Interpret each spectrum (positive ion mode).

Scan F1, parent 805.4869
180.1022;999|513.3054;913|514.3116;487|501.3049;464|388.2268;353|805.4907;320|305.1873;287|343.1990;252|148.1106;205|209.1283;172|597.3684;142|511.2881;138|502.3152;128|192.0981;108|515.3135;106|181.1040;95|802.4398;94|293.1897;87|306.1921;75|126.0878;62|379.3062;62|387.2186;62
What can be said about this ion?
Ion formula probably C48H69O10+. A better scan would help confirm this. Retention time: 263 s.
Possible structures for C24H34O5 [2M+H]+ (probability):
  Dehydrocholic acid, CC(CCC(=O)O)C1CCC2C3C(=O)CC4CC(=O)CCC4(C)C3CC(=O)C12C: 30%
  CC(CCC(=O)O)C1CCC2C3CC(=O)C4CC(=O)CCC4(C)C3CC(=O)C12C: 8%
  something else: 62%
Annotated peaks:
  m/z 805.4907 precursor
  m/z 514.3116 C27H46O9+•
  m/z 513.3054 C27H45O9+
  m/z 511.2881 C27H43O9+
  m/z 501.3049 C26H45O9+
  m/z 387.2186 C16H35O10+
  m/z 305.1873 C22H25O+
  m/z 293.1897 C21H25O+

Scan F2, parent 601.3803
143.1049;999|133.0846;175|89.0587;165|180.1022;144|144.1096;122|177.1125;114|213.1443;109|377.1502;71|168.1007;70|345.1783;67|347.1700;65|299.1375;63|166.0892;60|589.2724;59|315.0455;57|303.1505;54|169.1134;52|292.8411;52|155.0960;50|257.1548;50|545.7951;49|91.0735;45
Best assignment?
Ion formula probably C28H57O13+. A better scan would help confirm this. Some main peaks are unassigned, so the spectrum may be mixed. Retention time: 264 s.

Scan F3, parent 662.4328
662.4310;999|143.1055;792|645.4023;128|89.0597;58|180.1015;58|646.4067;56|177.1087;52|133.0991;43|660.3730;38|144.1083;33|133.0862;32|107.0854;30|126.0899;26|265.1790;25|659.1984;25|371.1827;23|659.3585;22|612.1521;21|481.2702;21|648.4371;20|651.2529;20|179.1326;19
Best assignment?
Tentatively CCCCCC(=O)OCCOCCOCCOCCOCCOCCOCCOCCOCCOCCOCCOCCO (C30H60O14, [M+NH4]+). Likely class: Fatty Acyls. Retention time: 264 s.
Possible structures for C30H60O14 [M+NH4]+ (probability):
  CCCCCC(=O)OCCOCCOCCOCCOCCOCCOCCOCCOCCOCCOCCOCCO: 66%
  something else: 34%
Annotated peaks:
  m/z 662.4310 precursor
  m/z 645.4023 C30H61O14+ (loss of NH3)
  m/z 180.1015 C10H14NO2+
  m/z 143.1055 C8H15O2+
  m/z 133.0862 C6H13O3+
  m/z 89.0597 C4H9O2+

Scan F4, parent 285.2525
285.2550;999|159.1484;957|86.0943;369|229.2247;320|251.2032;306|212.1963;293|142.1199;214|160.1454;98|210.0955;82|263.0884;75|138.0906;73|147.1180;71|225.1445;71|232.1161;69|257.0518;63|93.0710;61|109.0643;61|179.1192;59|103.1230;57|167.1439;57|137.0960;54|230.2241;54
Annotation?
By mass alone: 159.1484 C8H19N2O+, 103.1230 C5H15N2+. Retention time: 264 s.

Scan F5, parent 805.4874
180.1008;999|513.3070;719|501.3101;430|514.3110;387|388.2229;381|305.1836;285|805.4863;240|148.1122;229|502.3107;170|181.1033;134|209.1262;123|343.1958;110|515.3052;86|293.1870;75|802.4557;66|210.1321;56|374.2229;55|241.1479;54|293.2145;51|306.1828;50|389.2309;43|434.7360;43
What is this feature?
Ion formula probably C48H69O10+. Another ion of the same compound would help confirm this. Retention time: 264 s.

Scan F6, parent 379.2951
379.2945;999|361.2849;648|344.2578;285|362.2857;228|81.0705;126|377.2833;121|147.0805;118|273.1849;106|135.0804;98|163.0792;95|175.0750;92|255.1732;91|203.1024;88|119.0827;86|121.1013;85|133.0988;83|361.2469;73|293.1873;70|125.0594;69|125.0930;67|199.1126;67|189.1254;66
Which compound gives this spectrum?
Ion formula probably C22H39N2O3+. Retention time: 265 s.
Annotated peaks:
  m/z 379.2945 precursor
  m/z 361.2849 C22H37N2O2+ (loss of H2O)
  m/z 344.2578 C22H34NO2+ (loss of H2O + NH3)
  m/z 175.0750 C11H11O2+
  m/z 147.0805 C10H11O+
  m/z 135.0804 C9H11O+
  m/z 125.0594 C7H9O2+
  m/z 121.1013 C9H13+

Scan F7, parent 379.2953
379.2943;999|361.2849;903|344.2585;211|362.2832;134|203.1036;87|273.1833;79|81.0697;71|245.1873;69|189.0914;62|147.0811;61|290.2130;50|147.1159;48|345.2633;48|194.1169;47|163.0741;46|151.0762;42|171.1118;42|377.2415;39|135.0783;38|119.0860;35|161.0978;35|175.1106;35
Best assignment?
C22H39N2O3+; most likely C22H38N2O3 as [M+H]+. No structure assigned. Retention time: 265 s.
Annotated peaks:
  m/z 361.2849 C22H37N2O2+ (loss of H2O)
  m/z 344.2585 C22H34NO2+ (loss of H2O + NH3)
  m/z 194.1169 C11H16NO2+
  m/z 171.1118 C8H15N2O2+
  m/z 163.0741 C10H11O2+
  m/z 147.1159 C11H15+
  m/z 81.0697 C6H9+

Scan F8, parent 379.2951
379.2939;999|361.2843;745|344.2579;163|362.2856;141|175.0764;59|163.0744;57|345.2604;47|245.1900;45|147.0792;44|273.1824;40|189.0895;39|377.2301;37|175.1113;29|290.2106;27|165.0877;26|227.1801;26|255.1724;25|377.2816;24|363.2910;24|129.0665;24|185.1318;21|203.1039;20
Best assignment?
C22H39N2O3+; most likely C22H38N2O3 as [M+H]+. No structure assigned. Retention time: 266 s.
Annotated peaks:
  m/z 379.2939 precursor
  m/z 361.2843 C22H37N2O2+ (loss of H2O)
  m/z 344.2579 C22H34NO2+ (loss of H2O + NH3)
  m/z 245.1900 C17H25O+
  m/z 189.0895 C12H13O2+
  m/z 163.0744 C10H11O2+
  m/z 147.0792 C10H11O+

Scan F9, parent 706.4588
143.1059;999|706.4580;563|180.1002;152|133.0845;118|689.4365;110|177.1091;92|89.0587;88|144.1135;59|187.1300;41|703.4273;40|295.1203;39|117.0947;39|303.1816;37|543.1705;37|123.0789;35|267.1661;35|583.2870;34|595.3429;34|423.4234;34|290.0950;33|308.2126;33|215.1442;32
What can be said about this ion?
Ion formula probably C32H68NO15+. A better scan would help confirm this. Retention time: 266 s.
Annotated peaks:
  m/z 706.4580 precursor
  m/z 180.1002 C10H14NO2+
  m/z 143.1059 C8H15O2+
  m/z 133.0845 C6H13O3+
  m/z 89.0587 C4H9O2+

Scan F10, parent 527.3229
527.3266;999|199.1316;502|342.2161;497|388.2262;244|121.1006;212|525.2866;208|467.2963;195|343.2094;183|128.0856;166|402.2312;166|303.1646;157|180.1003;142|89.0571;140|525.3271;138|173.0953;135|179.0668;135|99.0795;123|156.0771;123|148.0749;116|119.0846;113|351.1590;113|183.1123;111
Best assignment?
By mass alone: 121.1006 C9H13+, 119.0846 C9H11+. Retention time: 266 s.

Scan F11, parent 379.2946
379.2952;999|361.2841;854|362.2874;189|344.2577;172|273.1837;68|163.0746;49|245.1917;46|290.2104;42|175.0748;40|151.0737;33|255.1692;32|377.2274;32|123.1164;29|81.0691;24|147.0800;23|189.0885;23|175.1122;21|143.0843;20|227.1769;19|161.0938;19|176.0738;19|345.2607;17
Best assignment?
C22H39N2O3+; most likely C22H38N2O3 as [M+H]+. No structure assigned. Retention time: 267 s.
Annotated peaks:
  m/z 379.2952 precursor
  m/z 361.2841 C22H37N2O2+ (loss of H2O)
  m/z 344.2577 C22H34NO2+ (loss of H2O + NH3)
  m/z 290.2104 C18H28NO2+ (loss of C4H11NO)
  m/z 175.0748 C11H11O2+
  m/z 163.0746 C10H11O2+

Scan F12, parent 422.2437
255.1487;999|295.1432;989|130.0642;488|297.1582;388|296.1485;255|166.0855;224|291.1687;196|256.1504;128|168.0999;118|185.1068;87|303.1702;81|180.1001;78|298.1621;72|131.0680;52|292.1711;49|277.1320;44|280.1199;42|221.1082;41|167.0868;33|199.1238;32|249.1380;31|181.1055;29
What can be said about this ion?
C25H32N3O3+; most likely C25H31N3O3 as [M+H]+. No structure assigned. A better scan would help confirm this. Retention time: 269 s.
Annotated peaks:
  m/z 303.1702 C17H23N2O3+
  m/z 297.1582 C18H21N2O2+
  m/z 295.1432 C18H19N2O2+
  m/z 291.1687 C16H23N2O3+
  m/z 277.1320 C18H17N2O+
  m/z 255.1487 C16H19N2O+
  m/z 185.1068 C12H13N2+
  m/z 180.1001 C10H14NO2+
  m/z 166.0855 C9H12NO2+
  m/z 130.0642 C9H8N+

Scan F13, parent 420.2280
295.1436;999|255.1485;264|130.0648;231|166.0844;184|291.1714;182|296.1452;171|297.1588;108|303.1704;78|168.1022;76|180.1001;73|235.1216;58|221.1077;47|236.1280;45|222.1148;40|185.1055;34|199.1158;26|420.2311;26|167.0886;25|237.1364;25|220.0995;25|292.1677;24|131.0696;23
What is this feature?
C25H30N3O3+; most likely C25H29N3O3 as [M+H]+. No structure assigned. A better scan would help confirm this. Retention time: 271 s.
Annotated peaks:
  m/z 303.1704 C17H23N2O3+
  m/z 297.1588 C18H21N2O2+
  m/z 295.1436 C18H19N2O2+
  m/z 255.1485 C16H19N2O+
  m/z 236.1280 C13H18NO3+
  m/z 235.1216 C16H15N2+
  m/z 180.1001 C10H14NO2+
  m/z 130.0648 C9H8N+

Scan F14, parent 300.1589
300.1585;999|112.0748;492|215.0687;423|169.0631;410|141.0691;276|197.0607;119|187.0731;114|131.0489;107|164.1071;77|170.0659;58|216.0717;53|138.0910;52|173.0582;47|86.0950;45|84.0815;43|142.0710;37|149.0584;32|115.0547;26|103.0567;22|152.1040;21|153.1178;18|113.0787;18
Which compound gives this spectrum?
Tentatively O=C(C=CC=CC=Cc1ccc(O)c(O)c1)N1CCCCC1 (C18H21NO3, [M+H]+). Retention time: 272 s.
Possible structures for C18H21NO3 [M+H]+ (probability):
  O=C(C=CC=CC=Cc1ccc(O)c(O)c1)N1CCCCC1: 54%
  something else: 46%
Annotated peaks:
  m/z 300.1585 precursor
  m/z 215.0687 C13H11O3+ (loss of C5H11N)
  m/z 173.0582 C11H9O2+
  m/z 169.0631 C12H9O+
  m/z 164.1071 C10H14NO+
  m/z 149.0584 C9H9O2+
  m/z 141.0691 C11H9+
  m/z 138.0910 C8H12NO+
  m/z 131.0489 C9H7O+
  m/z 112.0748 C6H10NO+
  m/z 86.0950 C5H12N+

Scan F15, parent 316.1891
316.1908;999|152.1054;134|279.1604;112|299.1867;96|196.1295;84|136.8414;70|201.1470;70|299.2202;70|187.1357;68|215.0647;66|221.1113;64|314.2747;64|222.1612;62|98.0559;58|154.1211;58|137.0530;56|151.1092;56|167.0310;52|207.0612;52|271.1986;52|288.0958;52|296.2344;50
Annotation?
Ion formula probably C19H26NO3+. Retention time: 272 s.

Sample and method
Species: Homo sapiens
Instrument: maXis
Study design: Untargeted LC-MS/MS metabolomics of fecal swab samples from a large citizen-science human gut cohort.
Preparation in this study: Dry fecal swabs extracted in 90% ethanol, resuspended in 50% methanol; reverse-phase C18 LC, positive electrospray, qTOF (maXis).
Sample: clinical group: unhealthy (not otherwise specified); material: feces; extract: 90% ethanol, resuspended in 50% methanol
Data set: AmericanGut3K dataset
Tags: Fecal
